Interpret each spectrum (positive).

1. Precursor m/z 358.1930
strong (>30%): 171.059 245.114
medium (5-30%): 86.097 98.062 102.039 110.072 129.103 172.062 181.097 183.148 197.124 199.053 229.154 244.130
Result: Best ion formula, uncertain: C16H28N3O6+. This scan alone may not settle the call. Eluted at 2.0 min.

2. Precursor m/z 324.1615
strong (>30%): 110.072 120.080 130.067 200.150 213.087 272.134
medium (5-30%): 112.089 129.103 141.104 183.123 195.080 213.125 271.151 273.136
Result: By mass alone: 141.104 C7H13N2O+. Eluted at 2.0 min.

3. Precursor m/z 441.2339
strong (>30%): 147.077 [C5H11N2O3+] 169.134 [C9H17N2O+] 227.103 [C10H15N2O4+] 244.129 [C10H18N3O4+]
medium (5-30%): 116.071 [C5H10NO2+] 130.050 [C5H8NO3+] 173.128 [C8H17N2O2+] 197.129 [C10H17N2O2+] 201.124 [C9H17N2O3+] 228.105 229.117 230.113 [C9H16N3O4+] 326.171 [C15H24N3O5+]
weak (<5%): 213.087 [C9H13N2O4+]
Result: Likely formula C20H32N4O7 ([M+H]+, ion C20H33N4O7+). (p = 0.82). Eluted at 1.9 min.

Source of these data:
Source given for the study: environmental samples
Instrument: maXis
Preparation in this study: C18 reversed-phase UHPLC on a Bruker maXis Impact, positive polarity LC-MS/MS.
Material: bacterial isolate
Setting: cave
Title: Cave Bacteria Metabolic Profiling
